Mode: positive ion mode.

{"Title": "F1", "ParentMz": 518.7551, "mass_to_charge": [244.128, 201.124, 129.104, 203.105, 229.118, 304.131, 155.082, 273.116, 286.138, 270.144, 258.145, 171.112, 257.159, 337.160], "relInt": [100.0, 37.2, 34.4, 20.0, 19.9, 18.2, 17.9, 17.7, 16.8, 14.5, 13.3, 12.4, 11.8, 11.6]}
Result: By mass alone: 155.082 C7H11N2O2+. Elutes at 3.3 min.

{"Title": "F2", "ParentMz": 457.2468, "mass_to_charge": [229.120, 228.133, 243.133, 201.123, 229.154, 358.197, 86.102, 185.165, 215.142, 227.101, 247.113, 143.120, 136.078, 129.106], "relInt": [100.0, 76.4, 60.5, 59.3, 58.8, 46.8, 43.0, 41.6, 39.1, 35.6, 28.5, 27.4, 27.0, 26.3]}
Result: Unassigned. Elutes at 3.3 min.

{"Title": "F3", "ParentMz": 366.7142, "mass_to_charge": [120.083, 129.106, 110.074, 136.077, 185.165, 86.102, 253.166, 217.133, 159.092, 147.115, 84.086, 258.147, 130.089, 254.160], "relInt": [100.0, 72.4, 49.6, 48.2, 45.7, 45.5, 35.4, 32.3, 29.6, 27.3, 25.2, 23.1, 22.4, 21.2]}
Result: By mass alone: 159.092 C10H11N2+, 136.077 C8H10NO+. Elutes at 3.4 min.

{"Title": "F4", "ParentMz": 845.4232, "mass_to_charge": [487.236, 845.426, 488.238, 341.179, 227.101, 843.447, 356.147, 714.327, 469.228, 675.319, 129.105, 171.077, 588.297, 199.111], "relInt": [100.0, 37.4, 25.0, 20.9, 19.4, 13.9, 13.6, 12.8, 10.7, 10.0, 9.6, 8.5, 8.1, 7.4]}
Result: By mass alone: 171.077 C7H11N2O3+. Elutes at 3.5 min.

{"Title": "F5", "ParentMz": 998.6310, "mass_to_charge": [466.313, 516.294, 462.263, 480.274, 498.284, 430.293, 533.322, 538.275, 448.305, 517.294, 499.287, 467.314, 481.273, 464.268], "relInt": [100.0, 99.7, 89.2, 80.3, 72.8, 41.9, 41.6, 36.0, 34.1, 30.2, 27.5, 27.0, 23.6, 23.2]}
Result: Not annotated. Elutes at 5.0 min.

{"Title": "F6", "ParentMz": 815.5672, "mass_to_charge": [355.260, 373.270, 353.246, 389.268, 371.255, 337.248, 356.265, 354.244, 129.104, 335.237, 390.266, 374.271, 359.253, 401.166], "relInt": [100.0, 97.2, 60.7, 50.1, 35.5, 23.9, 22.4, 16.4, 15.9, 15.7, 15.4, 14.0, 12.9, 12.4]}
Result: Unassigned. Elutes at 5.1 min.

{"Title": "F7", "ParentMz": 931.5748, "mass_to_charge": [522.283, 504.273, 523.281, 505.288, 524.290, 465.287, 120.086, 464.280, 522.230, 84.054, 397.278, 484.303, 466.285, 462.273], "relInt": [100.0, 27.5, 23.0, 10.3, 8.2, 7.7, 7.3, 6.2, 6.2, 5.7, 4.5, 4.1, 4.1, 4.0], "label": ["C24H45NO9P+", "", "", "", "", "", "", "", "", "", "", "C36H38N+", "C22H46NO5P2+", "C22H40NO9+"]}
Result: A weak lead: LPC 14:1, C22H44NO7P, [2M+H]+. Another ion of the same compound would help confirm this. Estimated probability 0.52. Elutes at 5.5 min.

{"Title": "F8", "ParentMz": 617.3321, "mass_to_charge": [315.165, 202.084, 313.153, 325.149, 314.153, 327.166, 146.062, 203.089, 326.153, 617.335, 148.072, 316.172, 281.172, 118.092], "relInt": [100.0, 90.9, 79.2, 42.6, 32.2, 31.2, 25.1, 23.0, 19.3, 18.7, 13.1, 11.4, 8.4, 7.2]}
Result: No confident match or formula. Elutes at 5.6 min.

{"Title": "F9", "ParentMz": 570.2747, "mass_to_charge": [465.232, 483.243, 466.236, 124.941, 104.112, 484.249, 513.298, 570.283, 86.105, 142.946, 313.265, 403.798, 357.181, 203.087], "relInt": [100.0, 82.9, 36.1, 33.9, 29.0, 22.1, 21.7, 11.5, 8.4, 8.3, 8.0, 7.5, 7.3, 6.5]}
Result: Tentative formulas, best first: C32H39F3N3OS+ 0.32. Elutes at 7.5 min.

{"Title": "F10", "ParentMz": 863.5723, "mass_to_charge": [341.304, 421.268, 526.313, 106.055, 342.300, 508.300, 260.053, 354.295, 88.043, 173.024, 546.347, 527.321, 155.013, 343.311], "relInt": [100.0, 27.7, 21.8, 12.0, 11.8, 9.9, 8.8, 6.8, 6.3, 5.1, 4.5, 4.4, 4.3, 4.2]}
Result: Tentative composition C44H84N2O12P+. Another ion of the same compound would help confirm this. Elutes at 7.5 min.

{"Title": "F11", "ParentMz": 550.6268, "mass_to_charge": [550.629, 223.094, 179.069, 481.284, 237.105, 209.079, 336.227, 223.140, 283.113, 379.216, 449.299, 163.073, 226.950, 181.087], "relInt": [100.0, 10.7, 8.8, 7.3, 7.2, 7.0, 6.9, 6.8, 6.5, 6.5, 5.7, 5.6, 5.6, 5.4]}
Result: Tentative composition C38H80N+. This scan alone may not settle the call. Elutes at 9.7 min.

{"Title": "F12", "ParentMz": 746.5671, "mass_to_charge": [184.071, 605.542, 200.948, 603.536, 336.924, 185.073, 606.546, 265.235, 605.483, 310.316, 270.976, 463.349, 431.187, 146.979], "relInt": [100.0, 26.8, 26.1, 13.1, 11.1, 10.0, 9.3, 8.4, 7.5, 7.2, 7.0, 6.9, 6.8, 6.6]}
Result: Tentative composition C41H81NO8P+. Elutes at 13.2 min.

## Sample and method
Source: Mus musculus
Instrument: maXis 4G
Preparation in this study: Samples extracted with methanol-water (7:3) with sulfadimethoxine internal standard; reverse phase C18 LC-MS on a maXis qTOF, positive electrospray.
Study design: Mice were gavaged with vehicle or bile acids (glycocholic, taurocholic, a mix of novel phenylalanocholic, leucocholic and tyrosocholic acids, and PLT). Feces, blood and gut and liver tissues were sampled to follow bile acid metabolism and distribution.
Sample: extract: methanol-water (7:3); treatment: glycocholic acid gavage; material: duodenum
Data set: Bile acids gavage experiment
Keywords: bile acids, mice
